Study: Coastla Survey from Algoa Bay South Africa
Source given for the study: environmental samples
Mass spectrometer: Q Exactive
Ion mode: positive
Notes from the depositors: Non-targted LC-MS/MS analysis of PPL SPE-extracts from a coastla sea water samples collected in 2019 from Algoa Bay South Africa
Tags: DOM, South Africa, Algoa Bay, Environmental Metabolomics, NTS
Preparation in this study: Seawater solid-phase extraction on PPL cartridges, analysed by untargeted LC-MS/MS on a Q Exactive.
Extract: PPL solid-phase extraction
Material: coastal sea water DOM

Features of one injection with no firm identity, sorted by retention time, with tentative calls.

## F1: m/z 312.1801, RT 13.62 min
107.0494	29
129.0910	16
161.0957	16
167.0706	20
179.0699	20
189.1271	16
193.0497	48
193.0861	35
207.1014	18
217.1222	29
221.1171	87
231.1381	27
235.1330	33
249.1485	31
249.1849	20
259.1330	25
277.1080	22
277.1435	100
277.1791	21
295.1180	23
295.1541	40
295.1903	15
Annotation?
Ion C16H26NO5+, likely [M+NH4]+ of C16H22O5; structure open.
Annotated peaks: 107.0494 C7H7O+; 129.0910 C7H13O2+; 161.0957 C11H13O+; 167.0706 C9H11O3+; 179.0699 C10H11O3+; 189.1271 C13H17O+; 193.0861 C11H13O3+; 207.1014 C12H15O3+; 217.1222 C14H17O2+ (loss of C2H9NO3); 221.1171 C13H17O3+ (loss of C3H9NO2); 231.1381 C15H19O2+ (loss of CH7NO3); 235.1330 C14H19O3+ (loss of C2H7NO2); 249.1485 C15H21O3+ (loss of CH5NO2); 259.1330 C16H19O3+ (loss of 2 H2O + NH3); 277.1435 C16H21O4+ (loss of H2O + NH3); 295.1541 C16H23O5+ (loss of NH3)

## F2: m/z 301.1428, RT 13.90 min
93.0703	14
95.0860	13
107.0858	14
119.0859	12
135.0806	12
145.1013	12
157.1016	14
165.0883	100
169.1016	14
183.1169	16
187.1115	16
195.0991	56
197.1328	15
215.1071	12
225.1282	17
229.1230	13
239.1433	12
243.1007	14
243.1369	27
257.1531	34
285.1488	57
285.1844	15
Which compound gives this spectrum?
Ion formula probably C18H21O4+. Another ion of the same compound would help confirm this.
Annotated peaks: 93.0703 C7H9+; 95.0860 C7H11+; 107.0858 C8H11+; 119.0859 C9H11+; 135.0806 C9H11O+; 145.1013 C11H13+; 157.1016 C12H13+; 169.1016 C13H13+; 183.1169 C14H15+; 187.1115 C13H15O+; 197.1328 C15H17+; 215.1071 C14H15O2+ (loss of C4H6O2); 225.1282 C16H17O+ (loss of C2H4O3); 229.1230 C15H17O2+ (loss of C3H4O2); 239.1433 C17H19O+ (loss of CH2O3); 257.1531 C17H21O2+ (loss of CO2)

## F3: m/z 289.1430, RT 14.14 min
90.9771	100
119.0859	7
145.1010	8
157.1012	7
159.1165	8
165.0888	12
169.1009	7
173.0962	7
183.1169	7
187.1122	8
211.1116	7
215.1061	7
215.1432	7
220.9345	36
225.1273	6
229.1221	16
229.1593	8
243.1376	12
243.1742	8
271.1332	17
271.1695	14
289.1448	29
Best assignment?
Composition C17H21O4+; not identified further. Much of the strong signal is not assigned to this ion.

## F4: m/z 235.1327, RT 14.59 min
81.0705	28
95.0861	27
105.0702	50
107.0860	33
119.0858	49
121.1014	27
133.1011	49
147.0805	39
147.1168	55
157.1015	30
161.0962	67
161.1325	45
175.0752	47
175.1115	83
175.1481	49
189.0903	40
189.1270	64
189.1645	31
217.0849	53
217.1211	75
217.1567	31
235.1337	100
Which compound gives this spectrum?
Precursor loses CH2O2 to 189.1270, C2H6O to 189.0903, C2H4O2 to 175.1115, C2H2O3 to 161.1325. Low-mass fragments fit 161.1325 C12H17+, 157.1015 C12H13+, 147.1168 C11H15+, 133.1011 C10H13+, 121.1014 C9H13+, 119.0858 C9H11+, 107.0860 C8H11+, 105.0702 C8H9+.
